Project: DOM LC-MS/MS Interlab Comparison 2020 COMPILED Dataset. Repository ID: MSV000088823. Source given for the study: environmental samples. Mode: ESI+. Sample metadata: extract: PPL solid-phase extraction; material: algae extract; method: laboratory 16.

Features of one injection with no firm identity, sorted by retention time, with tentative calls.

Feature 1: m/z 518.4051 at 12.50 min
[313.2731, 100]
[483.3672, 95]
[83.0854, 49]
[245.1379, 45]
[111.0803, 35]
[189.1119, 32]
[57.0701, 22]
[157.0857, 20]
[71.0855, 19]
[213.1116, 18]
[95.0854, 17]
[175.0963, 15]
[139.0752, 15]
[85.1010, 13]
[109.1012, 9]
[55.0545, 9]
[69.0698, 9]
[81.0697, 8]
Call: Tentative composition C28H56NO7+.
Peak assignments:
55.0545 C4H7+
57.0701 C4H9+
69.0698 C5H9+
71.0855 C5H11+
81.0697 C6H9+
83.0854 C6H11+
85.1010 C6H13+
95.0854 C7H11+
109.1012 C8H13+
111.0803 C7H11O+
139.0752 C8H11O2+
157.0857 C8H13O3+
175.0963 C8H15O4+
189.1119 C9H17O4+
213.1116 C11H17O4+
245.1379 C12H21O5+
313.2731 C19H37O3+
483.3672 C28H51O6+ (H2O + NH3 lost)

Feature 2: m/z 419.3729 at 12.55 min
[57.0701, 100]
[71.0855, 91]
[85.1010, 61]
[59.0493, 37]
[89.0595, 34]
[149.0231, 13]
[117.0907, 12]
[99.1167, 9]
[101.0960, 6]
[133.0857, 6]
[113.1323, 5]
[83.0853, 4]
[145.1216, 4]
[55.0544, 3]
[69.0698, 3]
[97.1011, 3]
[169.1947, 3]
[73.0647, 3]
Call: Tentatively CCCCCCCCCCCCOCC(C)OCC(C)OCC(C)OCC(C)O or a related isomer (C24H50O5, [M+H]+).
Structure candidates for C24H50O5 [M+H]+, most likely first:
33% CCCCCCCCCCCCOCC(C)OCC(C)OCC(C)OCC(C)O
20% 2-[2-[2-(2-dodecoxypropoxy)propoxy]propoxy]propan-1-ol, CCCCCCCCCCCCOC(C)COC(C)COC(C)COC(C)CO
47% not listed
Peak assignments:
57.0701 C4H9+
59.0493 C3H7O+
71.0855 C5H11+
85.1010 C6H13+
99.1167 C7H15+
101.0960 C6H13O+
113.1323 C8H17+
117.0907 C6H13O2+

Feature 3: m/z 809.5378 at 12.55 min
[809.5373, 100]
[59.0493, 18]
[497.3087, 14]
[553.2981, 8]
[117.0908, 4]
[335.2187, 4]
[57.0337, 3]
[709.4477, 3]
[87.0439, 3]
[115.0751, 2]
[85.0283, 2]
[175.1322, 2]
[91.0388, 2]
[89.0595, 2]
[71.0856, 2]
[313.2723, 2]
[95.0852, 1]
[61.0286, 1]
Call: By mass alone: 117.0908 C6H13O2+, 115.0751 C6H11O2+, 95.0852 C7H11+, 91.0388 C3H7O3+, 89.0595 C4H9O2+, 87.0439 C4H7O2+, 85.0283 C4H5O2+, 71.0856 C5H11+, 61.0286 C2H5O2+, 59.0493 C3H7O+, 57.0337 C3H5O+.

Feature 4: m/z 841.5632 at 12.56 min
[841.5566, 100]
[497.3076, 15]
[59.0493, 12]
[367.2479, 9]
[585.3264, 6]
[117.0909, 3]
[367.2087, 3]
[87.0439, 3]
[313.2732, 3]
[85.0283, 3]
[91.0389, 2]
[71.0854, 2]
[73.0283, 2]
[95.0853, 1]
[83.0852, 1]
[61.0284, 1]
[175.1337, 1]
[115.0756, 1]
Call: By mass alone: 117.0909 C6H13O2+, 115.0756 C6H11O2+, 95.0853 C7H11+, 91.0389 C3H7O3+, 87.0439 C4H7O2+, 85.0283 C4H5O2+, 83.0852 C6H11+, 73.0283 C3H5O2+, 71.0854 C5H11+, 61.0284 C2H5O2+, 59.0493 C3H7O+.

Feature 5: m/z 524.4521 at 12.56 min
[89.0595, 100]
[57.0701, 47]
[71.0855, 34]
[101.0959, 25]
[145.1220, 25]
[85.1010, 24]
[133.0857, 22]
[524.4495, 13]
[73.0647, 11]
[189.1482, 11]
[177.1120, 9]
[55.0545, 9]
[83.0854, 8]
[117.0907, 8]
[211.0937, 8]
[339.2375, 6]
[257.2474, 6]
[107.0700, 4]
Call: [M+NH4]+ of C28H58O7; probably CCCCCCCCCCCCOCCOCCOCCOCCOCCOCCOCCCC or a near isomer. Class: Organooxygen compounds.
Structure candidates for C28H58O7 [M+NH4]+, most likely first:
70% CCCCCCCCCCCCOCCOCCOCCOCCOCCOCCOCCCC
30% not listed
Peak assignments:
55.0545 C4H7+
57.0701 C4H9+
71.0855 C5H11+
73.0647 C4H9O+
83.0854 C6H11+
85.1010 C6H13+
101.0959 C6H13O+
107.0700 C4H11O3+
117.0907 C6H13O2+
145.1220 C8H17O2+
189.1482 C10H21O3+
257.2474 C16H33O2+
339.2375 C16H35O7+
524.4495 precursor

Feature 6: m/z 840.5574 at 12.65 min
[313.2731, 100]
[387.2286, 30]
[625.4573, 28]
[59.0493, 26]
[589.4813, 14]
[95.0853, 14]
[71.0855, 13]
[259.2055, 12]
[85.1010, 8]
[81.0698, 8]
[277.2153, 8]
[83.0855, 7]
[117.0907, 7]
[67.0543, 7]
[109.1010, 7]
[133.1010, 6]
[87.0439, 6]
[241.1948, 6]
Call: By mass alone: 133.1010 C10H13+, 117.0907 C6H13O2+, 109.1010 C8H13+, 95.0853 C7H11+, 87.0439 C4H7O2+, 85.1010 C6H13+, 83.0855 C6H11+, 81.0698 C6H9+, 71.0855 C5H11+, 67.0543 C5H7+, 59.0493 C3H7O+.

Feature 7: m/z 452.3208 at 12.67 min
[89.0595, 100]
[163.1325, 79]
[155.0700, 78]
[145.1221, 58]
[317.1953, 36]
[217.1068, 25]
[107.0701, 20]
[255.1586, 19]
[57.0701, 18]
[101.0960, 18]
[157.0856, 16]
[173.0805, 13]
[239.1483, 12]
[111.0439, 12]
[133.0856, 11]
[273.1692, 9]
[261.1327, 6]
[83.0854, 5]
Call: Likely Bis[2-(2-butoxyethoxy)ethyl] hexandioate, CCCCOCCOCCOC(=O)CCCCC(=O)OCCOCCOCCCC (C22H42O8, [M+NH4]+).
Structure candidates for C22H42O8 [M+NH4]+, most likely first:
72% Bis[2-(2-butoxyethoxy)ethyl] hexandioate, CCCCOCCOCCOC(=O)CCCCC(=O)OCCOCCOCCCC
28% not listed
Peak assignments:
57.0701 C4H9+ (piece *CCCC)
83.0854 C6H11+
89.0595 C4H9O2+
101.0960 C6H13O+ (piece *CCOCCCC)
107.0701 C4H11O3+
111.0439 C6H7O2+
133.0856 C6H13O3+
145.1221 C8H17O2+ (piece *CCOCCOCCCC)
155.0700 C8H11O3+
157.0856 C8H13O3+
163.1325 C8H19O3+ (piece *OCCOCCOCCCC)
173.0805 C8H13O4+
217.1068 C10H17O5+
239.1483 C10H23O6+

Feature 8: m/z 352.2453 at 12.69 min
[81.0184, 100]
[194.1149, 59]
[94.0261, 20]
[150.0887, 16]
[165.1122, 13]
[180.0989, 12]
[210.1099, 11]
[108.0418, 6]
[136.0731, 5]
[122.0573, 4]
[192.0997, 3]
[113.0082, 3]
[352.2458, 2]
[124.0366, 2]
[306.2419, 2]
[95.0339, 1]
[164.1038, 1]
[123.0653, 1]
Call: Ion C18H35NNaO4+, likely [M+Na]+ of C18H35NO4; structure open.
Structure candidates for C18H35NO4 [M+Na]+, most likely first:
19% CCCCCCCCC1OOC(CCCCCCCC(N)=O)O1 (in silico)
81% not listed
Peak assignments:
81.0184 CH5O4+
94.0261 C3H5NNaO+
108.0418 C4H7NNaO+
136.0731 C6H11NNaO+
150.0887 C7H13NNaO+
165.1122 C7H17O4+
180.0989 C8H15NNaO2+
194.1149 C9H17NNaO2+
210.1099 C9H17NNaO3+
352.2458 precursor

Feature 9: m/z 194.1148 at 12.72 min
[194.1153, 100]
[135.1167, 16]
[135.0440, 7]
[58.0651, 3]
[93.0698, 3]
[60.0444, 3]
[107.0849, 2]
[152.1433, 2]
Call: Composition C9H17NNaO2+; not identified further. This ion alone may not settle the call.

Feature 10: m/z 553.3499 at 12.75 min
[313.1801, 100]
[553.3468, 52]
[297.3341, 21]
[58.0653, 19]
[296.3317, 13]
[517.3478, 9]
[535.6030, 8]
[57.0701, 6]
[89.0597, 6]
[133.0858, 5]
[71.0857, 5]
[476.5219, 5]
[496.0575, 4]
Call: Composition C29H54KO7+; not identified further. This ion alone may not settle the call.

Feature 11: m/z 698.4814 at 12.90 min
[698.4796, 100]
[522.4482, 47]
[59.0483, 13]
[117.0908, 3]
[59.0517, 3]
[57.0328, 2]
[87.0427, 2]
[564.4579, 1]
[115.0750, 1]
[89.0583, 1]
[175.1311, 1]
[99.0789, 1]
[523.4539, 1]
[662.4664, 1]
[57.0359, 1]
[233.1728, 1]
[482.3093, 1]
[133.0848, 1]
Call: Ion C36H69NNaO10+, likely [M+Na]+ of C36H69NO10; structure open. This ion alone may not settle the call.
Peak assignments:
57.0328 C3H5O+
59.0483 C3H7O+
117.0908 C6H13O2+
522.4482 C30H61NNaO4+
698.4796 precursor

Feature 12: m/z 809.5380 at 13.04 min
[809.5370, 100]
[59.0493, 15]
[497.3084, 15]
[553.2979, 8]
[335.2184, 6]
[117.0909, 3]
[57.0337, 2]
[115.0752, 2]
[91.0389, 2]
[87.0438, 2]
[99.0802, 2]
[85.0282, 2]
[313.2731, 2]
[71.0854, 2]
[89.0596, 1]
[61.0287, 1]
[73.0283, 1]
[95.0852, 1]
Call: By mass alone: 117.0909 C6H13O2+, 115.0752 C6H11O2+, 99.0802 C6H11O+, 95.0852 C7H11+, 91.0389 C3H7O3+, 89.0596 C4H9O2+, 87.0438 C4H7O2+, 85.0282 C4H5O2+, 73.0283 C3H5O2+, 71.0854 C5H11+, 61.0287 C2H5O2+, 59.0493 C3H7O+, 57.0337 C3H5O+.

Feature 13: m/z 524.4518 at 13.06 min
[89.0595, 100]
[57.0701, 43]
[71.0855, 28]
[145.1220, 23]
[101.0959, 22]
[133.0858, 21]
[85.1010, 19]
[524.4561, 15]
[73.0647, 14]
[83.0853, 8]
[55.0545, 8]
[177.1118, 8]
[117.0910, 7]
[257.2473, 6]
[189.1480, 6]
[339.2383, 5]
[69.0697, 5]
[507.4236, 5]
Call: [M+NH4]+ of C28H58O7; probably CCCCCCCCCCCCOCCOCCOCCOCCOCCOCCOCCCC or a near isomer. Class: Organooxygen compounds.
Structure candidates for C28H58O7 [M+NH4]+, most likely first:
70% CCCCCCCCCCCCOCCOCCOCCOCCOCCOCCOCCCC
30% not listed
Peak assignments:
55.0545 C4H7+
57.0701 C4H9+
69.0697 C5H9+
71.0855 C5H11+
73.0647 C4H9O+
83.0853 C6H11+
85.1010 C6H13+
101.0959 C6H13O+
117.0910 C6H13O2+
145.1220 C8H17O2+
189.1480 C10H21O3+
257.2473 C16H33O2+
339.2383 C16H35O7+
507.4236 C28H59O7+ (NH3 lost)
524.4561 precursor

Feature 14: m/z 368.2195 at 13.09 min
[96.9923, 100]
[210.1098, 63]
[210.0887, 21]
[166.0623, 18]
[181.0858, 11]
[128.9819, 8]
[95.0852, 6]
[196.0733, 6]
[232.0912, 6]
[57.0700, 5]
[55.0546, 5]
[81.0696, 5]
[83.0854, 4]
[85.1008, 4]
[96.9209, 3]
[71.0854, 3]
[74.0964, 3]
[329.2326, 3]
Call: By mass alone: 95.0852 C7H11+, 57.0700 C4H9+.

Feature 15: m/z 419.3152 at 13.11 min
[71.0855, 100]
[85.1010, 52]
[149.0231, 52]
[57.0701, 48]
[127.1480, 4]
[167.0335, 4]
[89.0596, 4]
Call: Ion C26H43O4+, likely [M+H]+ of C26H42O4; structure open. Class: Benzene and substituted derivatives.
Structure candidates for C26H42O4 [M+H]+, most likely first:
30% Diisononyl phthalate, CC(C)CCCCCCOC(=O)c1ccccc1C(=O)OCCCCCCC(C)C
5% Bis(3,5,5-trimethylhexyl) phthalate, CC(CCOC(=O)c1ccccc1C(=O)OCCC(C)CC(C)(C)C)CC(C)(C)C
3% bis(2,4-dimethylheptyl) benzene-1,2-dicarboxylate, CCCC(C)CC(C)COC(=O)c1ccccc1C(=O)OCC(C)CC(C)CCC
62% not listed
Peak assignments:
57.0701 C4H9+
71.0855 C5H11+
85.1010 C6H13+
127.1480 C9H19+
149.0231 C8H5O3+
167.0335 C8H7O4+

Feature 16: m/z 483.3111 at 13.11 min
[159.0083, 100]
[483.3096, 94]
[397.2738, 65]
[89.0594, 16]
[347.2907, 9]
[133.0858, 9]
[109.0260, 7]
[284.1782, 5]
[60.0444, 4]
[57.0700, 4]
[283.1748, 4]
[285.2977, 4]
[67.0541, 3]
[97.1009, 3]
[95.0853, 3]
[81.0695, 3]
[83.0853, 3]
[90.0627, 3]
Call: Tentative composition C25H48NaO5S+.
Peak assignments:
57.0700 C4H9+
109.0260 C4H6NaO2+
347.2907 C21H40NaO2+
397.2738 C21H42NaO3S+ (C4H6O2 lost)
483.3096 precursor

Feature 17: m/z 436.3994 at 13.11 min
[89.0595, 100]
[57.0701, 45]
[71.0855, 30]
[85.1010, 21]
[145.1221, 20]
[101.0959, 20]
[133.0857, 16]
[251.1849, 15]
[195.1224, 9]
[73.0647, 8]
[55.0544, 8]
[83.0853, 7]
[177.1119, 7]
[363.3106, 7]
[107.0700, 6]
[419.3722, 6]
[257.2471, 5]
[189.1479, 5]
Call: Tentatively 1-[2-[2-[2-(2-butoxyethoxy)ethoxy]ethoxy]ethoxy]dodecane, CCCCCCCCCCCCOCCOCCOCCOCCOCCCC or a related isomer (C24H50O5, [M+NH4]+). Class: Organooxygen compounds.
Structure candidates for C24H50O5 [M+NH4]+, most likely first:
66% 1-[2-[2-[2-(2-butoxyethoxy)ethoxy]ethoxy]ethoxy]dodecane, CCCCCCCCCCCCOCCOCCOCCOCCOCCCC
34% not listed
Peak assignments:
55.0544 C4H7+
57.0701 C4H9+
71.0855 C5H11+
73.0647 C4H9O+
83.0853 C6H11+
85.1010 C6H13+
101.0959 C6H13O+
107.0700 C4H11O3+
145.1221 C8H17O2+
189.1479 C10H21O3+
195.1224 C8H19O5+
251.1849 C12H27O5+
363.3106 C20H43O5+ (C4H11N lost)
419.3722 C24H51O5+ (NH3 lost)

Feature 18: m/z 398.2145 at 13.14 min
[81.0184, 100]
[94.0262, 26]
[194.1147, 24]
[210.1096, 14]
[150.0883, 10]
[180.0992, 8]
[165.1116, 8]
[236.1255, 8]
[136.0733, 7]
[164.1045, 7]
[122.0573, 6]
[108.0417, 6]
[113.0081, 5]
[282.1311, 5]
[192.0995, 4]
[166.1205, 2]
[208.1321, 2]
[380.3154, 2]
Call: Tentative composition C18H33NNaO7+. This ion alone may not settle the call.
Peak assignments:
81.0184 CH5O4+
94.0262 C3H5NNaO+
108.0417 C4H7NNaO+
113.0081 CH5O6+
122.0573 C5H9NNaO+
136.0733 C6H11NNaO+
150.0883 C7H13NNaO+
164.1045 C8H15NNaO+
165.1116 C7H17O4+
180.0992 C8H15NNaO2+
192.0995 C9H15NNaO2+
194.1147 C9H17NNaO2+
210.1096 C9H17NNaO3+
236.1255 C11H19NNaO3+
282.1311 C12H21NNaO5+

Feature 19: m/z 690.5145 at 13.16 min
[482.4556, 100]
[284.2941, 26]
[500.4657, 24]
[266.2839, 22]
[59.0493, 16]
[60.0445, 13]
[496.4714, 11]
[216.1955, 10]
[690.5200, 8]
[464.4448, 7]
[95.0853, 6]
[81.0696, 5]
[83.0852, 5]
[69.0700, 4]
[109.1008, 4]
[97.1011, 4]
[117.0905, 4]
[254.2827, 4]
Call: Probably HexCer 31:1;O4, C37H71NO10, as [M+H]+.
Peak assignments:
59.0493 C3H7O+
60.0445 C2H6NO+
69.0700 C5H9+
81.0696 C6H9+
83.0852 C6H11+
95.0853 C7H11+
109.1008 C8H13+
216.1955 C12H26NO2+
266.2839 C18H36N+
284.2941 C18H38NO+
464.4448 C30H58NO2+
482.4556 C30H60NO3+
496.4714 C31H62NO3+
500.4657 C30H62NO4+
690.5200 precursor

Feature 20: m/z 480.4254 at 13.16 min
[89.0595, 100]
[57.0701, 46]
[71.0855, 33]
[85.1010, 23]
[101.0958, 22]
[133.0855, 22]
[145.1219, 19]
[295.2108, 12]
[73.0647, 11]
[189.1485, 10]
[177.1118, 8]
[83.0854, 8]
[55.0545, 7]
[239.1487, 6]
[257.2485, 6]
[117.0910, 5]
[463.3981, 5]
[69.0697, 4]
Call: Tentatively CCCCCCCCCCCCOCCOCCOCCOCCOCCOCCCC or a related isomer (C26H54O6, [M+NH4]+).
Structure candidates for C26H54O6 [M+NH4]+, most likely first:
69% CCCCCCCCCCCCOCCOCCOCCOCCOCCOCCCC
31% not listed
Peak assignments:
55.0545 C4H7+
57.0701 C4H9+
69.0697 C5H9+
71.0855 C5H11+
73.0647 C4H9O+
83.0854 C6H11+
85.1010 C6H13+
101.0958 C6H13O+
117.0910 C6H13O2+
145.1219 C8H17O2+
189.1485 C10H21O3+
239.1487 C10H23O6+
295.2108 C14H31O6+
463.3981 C26H55O6+ (NH3 lost)

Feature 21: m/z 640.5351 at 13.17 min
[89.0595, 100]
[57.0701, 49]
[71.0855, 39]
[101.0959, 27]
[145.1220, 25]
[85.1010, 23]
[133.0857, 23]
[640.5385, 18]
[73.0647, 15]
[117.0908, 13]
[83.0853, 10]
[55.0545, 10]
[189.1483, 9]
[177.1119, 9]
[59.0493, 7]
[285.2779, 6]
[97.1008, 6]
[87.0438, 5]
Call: Tentatively CCCCCCCCCCCCCCCCCCOCCOCCOCCOCCOCCOCCOCCOCCO or a related isomer (C34H70O9, [M+NH4]+). Class: Organooxygen compounds.
Structure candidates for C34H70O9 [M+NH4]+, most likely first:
42% CCCCCCCCCCCCCCCCCCOCCOCCOCCOCCOCCOCCOCCOCCO
58% not listed
Peak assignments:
55.0545 C4H7+
57.0701 C4H9+
59.0493 C3H7O+
71.0855 C5H11+
73.0647 C4H9O+
83.0853 C6H11+
85.1010 C6H13+
87.0438 C4H7O2+
97.1008 C7H13+
101.0959 C6H13O+
117.0908 C6H13O2+
145.1220 C8H17O2+
189.1483 C10H21O3+
285.2779 C18H37O2+
640.5385 precursor

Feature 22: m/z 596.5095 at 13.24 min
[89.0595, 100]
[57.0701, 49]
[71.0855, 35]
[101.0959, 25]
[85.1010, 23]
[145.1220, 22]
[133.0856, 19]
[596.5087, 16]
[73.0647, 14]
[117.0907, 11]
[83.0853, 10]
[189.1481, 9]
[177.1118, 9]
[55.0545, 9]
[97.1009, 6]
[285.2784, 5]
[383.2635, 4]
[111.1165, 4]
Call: Ion C32H70NO8+, likely [M+NH4]+ of C32H66O8; structure open. Class: Organooxygen compounds.
Structure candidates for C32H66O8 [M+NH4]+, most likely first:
49% CCCCCCCCCCCCCCCCCCOCCOCCOCCOCCOCCOCCOCCO
51% not listed
Peak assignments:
55.0545 C4H7+
57.0701 C4H9+
71.0855 C5H11+
73.0647 C4H9O+
83.0853 C6H11+
85.1010 C6H13+
97.1009 C7H13+
101.0959 C6H13O+
117.0907 C6H13O2+
145.1220 C8H17O2+
189.1481 C10H21O3+
285.2784 C18H37O2+
383.2635 C18H39O8+
596.5087 precursor

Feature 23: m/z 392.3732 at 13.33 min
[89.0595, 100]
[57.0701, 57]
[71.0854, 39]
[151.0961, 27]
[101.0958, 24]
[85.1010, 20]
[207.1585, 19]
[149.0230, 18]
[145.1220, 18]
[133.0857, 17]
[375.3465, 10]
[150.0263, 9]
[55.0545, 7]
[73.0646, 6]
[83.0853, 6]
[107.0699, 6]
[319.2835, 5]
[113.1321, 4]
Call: Tentatively 1-[2-[2-(2-butoxyethoxy)ethoxy]ethoxy]dodecane, CCCCCCCCCCCCOCCOCCOCCOCCCC or a related isomer (C22H46O4, [M+NH4]+).
Structure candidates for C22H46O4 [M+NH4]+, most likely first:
67% 1-[2-[2-(2-butoxyethoxy)ethoxy]ethoxy]dodecane, CCCCCCCCCCCCOCCOCCOCCOCCCC
33% not listed
Peak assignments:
55.0545 C4H7+
57.0701 C4H9+
71.0854 C5H11+
73.0646 C4H9O+
83.0853 C6H11+
85.1010 C6H13+
101.0958 C6H13O+
107.0699 C4H11O3+
145.1220 C8H17O2+
151.0961 C6H15O4+
207.1585 C10H23O4+
319.2835 C18H39O4+ (C4H11N lost)
375.3465 C22H47O4+ (NH3 lost)

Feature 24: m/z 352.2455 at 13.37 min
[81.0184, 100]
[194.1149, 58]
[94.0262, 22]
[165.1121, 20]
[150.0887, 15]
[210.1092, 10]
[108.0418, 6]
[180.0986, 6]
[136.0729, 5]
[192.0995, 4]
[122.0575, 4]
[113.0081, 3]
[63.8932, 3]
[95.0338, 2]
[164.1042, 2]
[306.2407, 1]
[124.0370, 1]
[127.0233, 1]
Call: Ion C18H35NNaO4+, likely [M+Na]+ of C18H35NO4; structure open.
Structure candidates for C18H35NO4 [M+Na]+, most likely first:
19% CCCCCCCCC1OOC(CCCCCCCC(N)=O)O1 (in silico)
81% not listed
Peak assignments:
81.0184 CH5O4+
94.0262 C3H5NNaO+
108.0418 C4H7NNaO+
136.0729 C6H11NNaO+
150.0887 C7H13NNaO+
165.1121 C7H17O4+
180.0986 C8H15NNaO2+
194.1149 C9H17NNaO2+
210.1092 C9H17NNaO3+

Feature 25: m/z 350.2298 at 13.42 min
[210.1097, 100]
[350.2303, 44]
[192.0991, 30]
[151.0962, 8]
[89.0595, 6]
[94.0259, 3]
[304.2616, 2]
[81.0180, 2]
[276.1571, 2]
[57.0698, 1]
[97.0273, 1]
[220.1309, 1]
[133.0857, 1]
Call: Ion C18H33NNaO4+, likely [M+Na]+ of C18H33NO4; structure open.
Peak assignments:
151.0962 C6H15O4+
192.0991 C9H15NNaO2+
210.1097 C9H17NNaO3+
350.2303 precursor
